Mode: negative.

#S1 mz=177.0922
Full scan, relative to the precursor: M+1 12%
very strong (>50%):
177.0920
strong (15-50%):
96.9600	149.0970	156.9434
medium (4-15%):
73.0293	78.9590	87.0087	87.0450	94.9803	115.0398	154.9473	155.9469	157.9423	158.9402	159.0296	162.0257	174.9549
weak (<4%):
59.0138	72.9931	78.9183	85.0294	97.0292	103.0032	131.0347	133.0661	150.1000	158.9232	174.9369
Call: Likely formula C11H14O2 ([M-H]-, ion C11H13O2-). Elutes at 9 s. Energy setting: 30.

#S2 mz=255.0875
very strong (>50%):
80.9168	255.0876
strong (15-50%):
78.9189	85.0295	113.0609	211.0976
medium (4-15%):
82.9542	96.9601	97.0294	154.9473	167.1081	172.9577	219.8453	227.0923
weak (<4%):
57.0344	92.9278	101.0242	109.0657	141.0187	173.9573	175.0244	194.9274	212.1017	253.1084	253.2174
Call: Low-mass fragments fit 113.0609 C6H9O2-, 97.0294 C5H5O2-, 85.0295 C4H5O2-. The spectrum may be mixed. Elutes at 47 s. Energy setting: 30.

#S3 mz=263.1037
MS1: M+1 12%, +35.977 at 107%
very strong (>50%):
145.0618 [C5H9N2O3-]
medium (4-15%):
59.0137 [C2H3O2- acetate or sugar cross-ring ion]	96.9601	127.0514 [C5H7N2O2-]	146.0654	146.8665	178.0511 [C9H8NO3-]	220.9014	263.1035 [C13H15N2O4- precursor]
weak (<4%):
61.9882	78.9188	87.0087	128.0353	181.0511	260.8738
Call: [M-H]- of C13H16N2O4, probably Phenylacetylglutamine, NC(=O)CCC(NC(=O)Cc1ccccc1)C(=O)O. Elutes at 48 s. Energy setting: 30.
Possible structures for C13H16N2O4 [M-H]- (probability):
78% Phenylacetylglutamine, NC(=O)CCC(NC(=O)Cc1ccccc1)C(=O)O
22% something else

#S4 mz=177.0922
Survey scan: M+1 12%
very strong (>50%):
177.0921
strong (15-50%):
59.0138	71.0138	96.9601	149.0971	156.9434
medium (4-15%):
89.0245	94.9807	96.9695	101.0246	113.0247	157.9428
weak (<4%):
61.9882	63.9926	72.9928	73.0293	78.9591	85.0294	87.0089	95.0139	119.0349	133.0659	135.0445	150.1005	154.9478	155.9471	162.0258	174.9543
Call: Likely formula C11H14O2 ([M-H]-, ion C11H13O2-). Elutes at 55 s. Energy setting: 30.

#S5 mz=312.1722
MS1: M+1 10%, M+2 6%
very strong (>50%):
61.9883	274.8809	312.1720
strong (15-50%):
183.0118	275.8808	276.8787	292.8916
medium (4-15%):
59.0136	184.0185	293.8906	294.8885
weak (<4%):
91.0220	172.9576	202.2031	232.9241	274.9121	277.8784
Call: Tentative composition C17H27O3S-. What was isolated is the M+1 isotope of that ion. Elutes at 66 s. Energy setting: 30.

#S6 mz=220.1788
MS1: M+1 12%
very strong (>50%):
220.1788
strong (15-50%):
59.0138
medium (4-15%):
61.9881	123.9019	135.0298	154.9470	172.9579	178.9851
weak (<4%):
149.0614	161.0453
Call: No annotation. Elutes at 87 s. Energy setting: 30.

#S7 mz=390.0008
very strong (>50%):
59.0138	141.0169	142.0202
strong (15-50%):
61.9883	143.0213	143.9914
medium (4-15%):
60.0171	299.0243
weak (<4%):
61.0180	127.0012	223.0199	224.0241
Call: Probably not a sample metabolite as such: salt cluster ion, C8H12NO11Na4-. The spectrum may be mixed. Elutes at 116 s. Energy setting: 30.

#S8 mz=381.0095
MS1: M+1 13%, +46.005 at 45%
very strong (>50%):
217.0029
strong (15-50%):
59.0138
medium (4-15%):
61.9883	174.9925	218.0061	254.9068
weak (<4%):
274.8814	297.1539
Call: Low-mass fragments fit 59.0138 C2H3O2-. Candidate ion formulas, none certain: C10H14N4O6PS2-, score 0.08. Elutes at 119 s. Energy setting: 30.

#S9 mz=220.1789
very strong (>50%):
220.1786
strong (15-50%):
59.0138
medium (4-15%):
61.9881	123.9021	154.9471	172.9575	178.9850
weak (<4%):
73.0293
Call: Unassigned. Elutes at 174 s. Energy setting: 30.

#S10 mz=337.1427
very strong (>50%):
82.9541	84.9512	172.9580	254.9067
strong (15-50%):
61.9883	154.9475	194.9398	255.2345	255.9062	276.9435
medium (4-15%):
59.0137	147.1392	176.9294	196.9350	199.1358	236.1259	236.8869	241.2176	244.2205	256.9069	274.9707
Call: Low-mass fragments fit 147.1392 C8H19O2-, 59.0137 C2H3O2-. Elutes at 188 s. Energy setting: 30.

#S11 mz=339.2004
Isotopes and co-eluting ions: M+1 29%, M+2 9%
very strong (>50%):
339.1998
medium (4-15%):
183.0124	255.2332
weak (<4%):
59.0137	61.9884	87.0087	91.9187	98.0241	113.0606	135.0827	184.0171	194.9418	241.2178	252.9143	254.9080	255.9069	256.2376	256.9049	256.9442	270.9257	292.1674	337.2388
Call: Tentative composition C19H31O3S-. Elutes at 327 s. Energy setting: 30.

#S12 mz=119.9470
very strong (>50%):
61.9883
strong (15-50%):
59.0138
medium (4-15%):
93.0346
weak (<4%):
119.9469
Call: No annotation. Elutes at 333 s. Energy setting: 30.

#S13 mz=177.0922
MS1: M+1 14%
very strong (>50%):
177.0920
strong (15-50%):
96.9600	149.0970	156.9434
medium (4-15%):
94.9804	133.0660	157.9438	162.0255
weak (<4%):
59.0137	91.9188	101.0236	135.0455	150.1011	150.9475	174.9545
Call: Likely formula C11H14O2 ([M-H]-, ion C11H13O2-). Elutes at 337 s. Energy setting: 30.

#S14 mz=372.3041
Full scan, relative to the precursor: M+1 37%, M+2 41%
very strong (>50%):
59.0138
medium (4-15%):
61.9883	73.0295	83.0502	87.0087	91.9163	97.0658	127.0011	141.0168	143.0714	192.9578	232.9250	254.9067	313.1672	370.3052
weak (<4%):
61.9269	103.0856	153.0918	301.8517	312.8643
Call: Low-mass fragments fit 143.0714 C7H11O3-, 87.0087 C3H3O3-, 73.0295 C3H5O2-, 59.0138 C2H3O2-. Elutes at 524 s. Energy setting: 30.

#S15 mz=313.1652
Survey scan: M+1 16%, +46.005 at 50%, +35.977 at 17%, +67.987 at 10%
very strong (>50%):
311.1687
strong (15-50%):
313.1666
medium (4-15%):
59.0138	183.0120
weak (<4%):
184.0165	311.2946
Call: Tentative composition C17H27O3S-. What was isolated is the M+2 isotope of that ion. Elutes at 752 s. Energy setting: 30.

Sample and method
Source: Homo sapiens
Acquired on: Thermo Q Exactive Orbitrap
Preparation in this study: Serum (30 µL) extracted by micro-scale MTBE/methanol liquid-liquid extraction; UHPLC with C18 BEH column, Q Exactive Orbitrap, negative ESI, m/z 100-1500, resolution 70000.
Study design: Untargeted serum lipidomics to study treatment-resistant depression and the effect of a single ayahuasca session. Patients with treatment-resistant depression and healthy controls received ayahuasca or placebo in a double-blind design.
Sample: material: blood serum; clinical group: healthy control; treatment: ayahuasca; sample source: Blood serum
Study: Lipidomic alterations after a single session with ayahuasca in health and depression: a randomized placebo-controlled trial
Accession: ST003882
